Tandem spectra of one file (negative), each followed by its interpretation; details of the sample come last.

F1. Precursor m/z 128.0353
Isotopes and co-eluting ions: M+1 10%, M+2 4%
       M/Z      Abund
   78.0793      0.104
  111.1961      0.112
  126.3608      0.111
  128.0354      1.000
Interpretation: Tentative composition C5H6NO3-. A better scan would help confirm this. It comes off at 1401 s. CE 37.

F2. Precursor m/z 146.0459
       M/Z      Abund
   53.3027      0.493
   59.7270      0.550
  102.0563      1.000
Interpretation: Tentative composition C5H8NO4-. This ion alone may not settle the call. Some main peaks are unassigned, so the spectrum may be mixed. It comes off at 1408 s. CE 37.

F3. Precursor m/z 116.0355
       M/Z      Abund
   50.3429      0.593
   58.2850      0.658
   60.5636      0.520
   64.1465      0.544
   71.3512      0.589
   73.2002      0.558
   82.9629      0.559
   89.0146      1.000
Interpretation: Tentative composition C4H6NO3-. This ion alone may not settle the call. Some main peaks are unassigned, so the spectrum may be mixed. It comes off at 1421 s. CE 37.

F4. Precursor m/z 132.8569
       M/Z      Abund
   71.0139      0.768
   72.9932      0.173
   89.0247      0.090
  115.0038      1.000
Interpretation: No confident formula. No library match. The spectrum may be mixed. It comes off at 1439 s. CE 37.

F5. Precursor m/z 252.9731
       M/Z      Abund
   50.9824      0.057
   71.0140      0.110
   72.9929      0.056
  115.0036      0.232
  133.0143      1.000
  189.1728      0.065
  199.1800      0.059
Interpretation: No confident formula. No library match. It comes off at 1440 s. CE 37.

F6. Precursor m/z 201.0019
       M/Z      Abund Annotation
   71.0141      0.079 C3H3O2- loss of C2H3NaO5
   72.9932      0.133 C2HO3- loss of C3H5NaO4
   73.8857      0.058
  102.9888      0.092
  114.9891      0.359 H3O7- loss of C5H3Na
  115.0038      0.424 C4H3O4- loss of CH3NaO3
  133.0144      1.000 C4H5O5- loss of CHNaO2
  158.9790      0.668
Interpretation: [M-H+HCOONa]- of C4H6O5, probably Malic acid, O=C(O)CC(O)C(=O)O. This ion alone may not settle the call. Estimated probability 0.77. It comes off at 1440 s. CE 37.

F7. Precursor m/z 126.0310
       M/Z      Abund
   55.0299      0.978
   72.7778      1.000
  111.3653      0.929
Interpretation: Ion formula C4H4N3O2-; adduct and structure open. This ion alone may not settle the call. Some main peaks are unassigned, so the spectrum may be mixed. It comes off at 1441 s. CE 37.

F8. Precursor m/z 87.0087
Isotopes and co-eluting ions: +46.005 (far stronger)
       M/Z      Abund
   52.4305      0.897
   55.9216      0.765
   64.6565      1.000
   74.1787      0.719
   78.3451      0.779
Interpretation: Ion formula C3H3O3-; adduct and structure open. This ion alone may not settle the call. Some main peaks are unassigned, so the spectrum may be mixed. It comes off at 1444 s. CE 37.

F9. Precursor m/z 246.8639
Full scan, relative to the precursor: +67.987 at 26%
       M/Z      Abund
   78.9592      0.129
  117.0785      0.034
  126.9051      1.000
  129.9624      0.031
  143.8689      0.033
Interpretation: Likely inorganic or metal-containing ion. Estimated probability 0.65. It comes off at 1446 s. CE 37.

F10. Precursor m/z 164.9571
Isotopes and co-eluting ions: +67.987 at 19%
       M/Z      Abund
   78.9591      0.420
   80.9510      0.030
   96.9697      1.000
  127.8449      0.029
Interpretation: Likely inorganic or metal-containing ion. Estimated probability 0.65. It comes off at 1452 s. CE 37.

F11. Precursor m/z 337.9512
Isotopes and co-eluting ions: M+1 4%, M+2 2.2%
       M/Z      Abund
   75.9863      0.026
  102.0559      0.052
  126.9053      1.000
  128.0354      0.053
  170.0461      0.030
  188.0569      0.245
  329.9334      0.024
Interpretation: No confident formula. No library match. It comes off at 1460 s. CE 37.

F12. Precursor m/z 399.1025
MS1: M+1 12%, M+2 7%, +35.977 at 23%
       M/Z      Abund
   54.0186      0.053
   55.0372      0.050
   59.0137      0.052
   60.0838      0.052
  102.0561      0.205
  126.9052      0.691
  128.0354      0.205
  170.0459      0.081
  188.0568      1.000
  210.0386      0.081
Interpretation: No confident formula. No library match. It comes off at 1465 s. CE 37.

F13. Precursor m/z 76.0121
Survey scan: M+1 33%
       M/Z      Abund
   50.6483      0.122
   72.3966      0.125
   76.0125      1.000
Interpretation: Ion formula C2H3O3-; adduct and structure open. The selected precursor is its M+1 isotope peak. It comes off at 1484 s. CE 37.

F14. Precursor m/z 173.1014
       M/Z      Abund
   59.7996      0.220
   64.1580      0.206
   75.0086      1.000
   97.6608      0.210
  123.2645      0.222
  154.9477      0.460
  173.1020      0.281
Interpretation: Tentative composition C8H14NO3-. The selected precursor is its M+1 isotope peak. It comes off at 1488 s. CE 37.

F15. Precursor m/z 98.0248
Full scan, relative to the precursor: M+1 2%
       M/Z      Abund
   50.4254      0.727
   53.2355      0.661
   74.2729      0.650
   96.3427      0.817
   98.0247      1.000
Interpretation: Ion formula C4H4NO2-; adduct and structure open. A better scan would help confirm this. Some main peaks are unassigned, so the spectrum may be mixed. It comes off at 1500 s. CE 37.

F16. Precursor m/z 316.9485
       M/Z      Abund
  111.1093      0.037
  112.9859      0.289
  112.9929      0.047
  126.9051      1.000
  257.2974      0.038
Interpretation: Likely inorganic or metal-containing ion. Estimated probability 0.65. The spectrum may be mixed. It comes off at 1523 s. CE 37.

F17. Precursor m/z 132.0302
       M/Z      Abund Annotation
   51.2011      0.097
   61.3108      0.096
   61.6321      0.110
   61.7876      0.099
   63.8600      0.100
   64.4458      0.098
   72.8006      0.168
   88.0405      1.000 C3H6NO2- loss of CO2
  115.0040      0.135 C4H3O4- loss of NH3
  132.0307      0.133 C4H6NO4- precursor
Interpretation: Likely Aspartic acid, NC(CC(=O)O)C(=O)O or a close isomer (C4H7NO4, [M-H]-). Class: Carboxylic acids and derivatives. Estimated probability 0.87. It comes off at 1534 s. CE 37.
Candidates for C4H7NO4 [M-H]-, with the chance of each: Aspartic acid, NC(CC(=O)O)C(=O)O, p=48%; other, p=52%

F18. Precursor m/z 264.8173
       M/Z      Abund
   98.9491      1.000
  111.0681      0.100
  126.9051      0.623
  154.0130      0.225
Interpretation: Likely inorganic or metal-containing ion. Estimated probability 0.65. It comes off at 1549 s. CE 37.

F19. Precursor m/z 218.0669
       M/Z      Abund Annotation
   50.9731      0.099
   74.0247      1.000 C2H4NO2- loss of C6H8O4
  116.0354      0.646 C4H6NO3- loss of C4H6O3
  126.9052      0.461
  156.0676      0.213 C7H10NO3- loss of CH2O3
  200.0577      0.133
  218.0662      0.109 C8H12NO6- precursor
Interpretation: Tentative composition C8H12NO6-. This ion alone may not settle the call. Estimated probability 0.59. It comes off at 1553 s. CE 37.

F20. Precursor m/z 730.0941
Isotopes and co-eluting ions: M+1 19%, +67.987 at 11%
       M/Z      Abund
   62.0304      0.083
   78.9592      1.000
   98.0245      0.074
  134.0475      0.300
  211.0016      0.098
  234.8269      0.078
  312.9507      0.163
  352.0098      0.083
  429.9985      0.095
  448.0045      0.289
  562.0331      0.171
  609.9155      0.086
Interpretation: No confident formula. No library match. It comes off at 1566 s. CE 37.

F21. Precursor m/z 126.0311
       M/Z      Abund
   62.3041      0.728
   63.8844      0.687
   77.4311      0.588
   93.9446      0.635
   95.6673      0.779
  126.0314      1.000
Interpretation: Tentative composition C4H4N3O2-. A better scan would help confirm this. Some main peaks are unassigned, so the spectrum may be mixed. The spectrum may be mixed. It comes off at 1567 s. CE 37.

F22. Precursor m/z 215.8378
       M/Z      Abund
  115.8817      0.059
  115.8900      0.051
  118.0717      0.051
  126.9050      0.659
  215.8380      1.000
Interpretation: Likely inorganic or metal-containing ion. Estimated probability 0.65. It comes off at 1573 s. CE 37.

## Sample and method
Sample origin: Mus musculus
Instrument: Thermo Q Exactive Plus Orbitrap
Study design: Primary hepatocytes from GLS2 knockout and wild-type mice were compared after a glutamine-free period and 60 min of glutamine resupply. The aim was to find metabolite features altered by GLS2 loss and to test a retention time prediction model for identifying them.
Run details: material: primary hepatocytes; time: 60 min after glutamine; treatment: 5 mM glutamine resupply after glutamine-free medium; genotype: wild type; chromatography: Other; HILICpak VT50 2D column (150 mm x 2.0 mm, 5 µm particle size, Shodex, Japan)
Title: GLS2KO vs WT mouse hepatocytes
